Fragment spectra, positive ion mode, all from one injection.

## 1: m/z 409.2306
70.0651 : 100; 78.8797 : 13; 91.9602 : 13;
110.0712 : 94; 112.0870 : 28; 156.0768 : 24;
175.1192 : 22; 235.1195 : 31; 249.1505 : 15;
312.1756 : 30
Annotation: Ion C17H29N8O4+, likely [M+H]+ of C17H28N8O4; structure open. Retention time: 15.9 min. CE 50.
Ranked candidates for C17H28N8O4 [M+H]+: NC(N)=NCCCC(NC(=O)C(Cc1cnc[nH]1)NC(=O)C1CCCN1)C(=O)O: 0.16 | NC(N)=NCCCC(N)C(=O)NC(Cc1cnc[nH]1)C(=O)N1CCCC1C(=O)O: 0.08 | something else: 0.76
Annotated peaks: 235.1195 C11H15N4O2+ | 175.1192 C6H15N4O2+ | 156.0768 C6H10N3O2+ | 112.0870 C5H10N3+ | 110.0712 C5H8N3+ | 70.0651 C4H8N+

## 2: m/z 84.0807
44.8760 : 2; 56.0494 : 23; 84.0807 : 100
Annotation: Ion C5H10N+, likely [M+H]+ of C5H9N; structure open. This scan alone may not settle the call. Retention time: 15.9 min. CE 50.
Ranked candidates for C5H9N [M+H]+: 2-Methylbutyronitrile, CCC(C)C#N: 0.29 | something else: 0.71
Annotated peaks: 84.0807 precursor | 56.0494 C3H6N+

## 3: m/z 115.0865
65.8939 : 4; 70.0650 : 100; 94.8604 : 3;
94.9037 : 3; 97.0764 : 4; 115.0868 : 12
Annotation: Composition C5H11N2O+; not identified further. Class: Carboxylic acids and derivatives. Retention time: 15.9 min. CE 50.
Ranked candidates: Ornithine, NCCCC(N)C(=O)O as [M+H-H2O]+: 0.30 | prolinamide, NC(=O)C1CCCN1 as [M+H]+: 0.08 | 3-aminopiperidin-2-one, NC1CCCNC1=O as [M+H]+: 0.05 | something else: 0.57
Annotated peaks: 115.0868 precursor | 70.0650 C4H8N+

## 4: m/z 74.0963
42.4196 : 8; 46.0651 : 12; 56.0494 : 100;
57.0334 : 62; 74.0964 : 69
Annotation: Best ion formula, uncertain: C4H12N+. The spectrum may be mixed. Retention time: 15.9 min. CE 50.

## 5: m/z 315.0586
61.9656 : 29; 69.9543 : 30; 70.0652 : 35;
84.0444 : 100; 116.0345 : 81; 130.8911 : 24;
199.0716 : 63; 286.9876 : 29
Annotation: Ion C8H16N2O9P+, likely [M+H]+ of C8H15N2O9P; structure open. This scan alone may not settle the call. Retention time: 15.9 min. CE 50.
Ranked candidates for C8H15N2O9P [M+H]+: NC(CCC(=O)O)C(=O)NC(COP(=O)(O)O)C(=O)O (in silico): 0.11 | CC(OP(=O)(O)O)C(N)C(=O)NC(CC(=O)O)C(=O)O (in silico): 0.04 | something else: 0.85
Annotated peaks: 116.0345 C4H6NO3+ | 84.0444 C4H6NO+ | 70.0652 C4H8N+

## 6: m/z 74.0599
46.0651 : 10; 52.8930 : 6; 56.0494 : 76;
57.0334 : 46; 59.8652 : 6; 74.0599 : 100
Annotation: Ion C3H8NO+, likely [M+H]+ of C3H7NO; structure open. Retention time: 15.9 min. CE 50.
Ranked candidates for C3H7NO [M+H]+: Aminoacetone, CC(=O)CN: 0.39 | Propanamide, CCC(N)=O: 0.09 | 2-aminoprop-2-en-1-ol, C=C(N)CO: 0.03 | something else: 0.49
Annotated peaks: 74.0599 precursor | 57.0334 C3H5O+ | 56.0494 C3H6N+ | 46.0651 C2H8N+

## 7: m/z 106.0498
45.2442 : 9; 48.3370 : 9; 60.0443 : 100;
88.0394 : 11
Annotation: Ion C3H8NO3+, likely [M+H]+ of C3H7NO3; structure open. Retention time: 15.9 min. CE 50.
Ranked candidates for C3H7NO3 [M+H]+: SERINE, NC(CO)C(=O)O: 0.46 | something else: 0.54
Annotated peaks: 88.0394 C3H6NO2+ | 60.0443 C2H6NO+

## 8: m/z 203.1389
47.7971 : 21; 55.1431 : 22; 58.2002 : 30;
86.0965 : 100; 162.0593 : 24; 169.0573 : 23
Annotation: Ion C9H19N2O3+, likely [M+H]+ of C9H18N2O3; structure open. Some main peaks are unassigned, so the spectrum may be mixed. Retention time: 15.9 min. CE 50.

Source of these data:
Organism: Escherichia coli
Instrument: Thermo Orbitrap Exploris 240
Strain: clinical isolate
Dose: 4x MIC
Time: 4 h
Material: culture supernatant
Study: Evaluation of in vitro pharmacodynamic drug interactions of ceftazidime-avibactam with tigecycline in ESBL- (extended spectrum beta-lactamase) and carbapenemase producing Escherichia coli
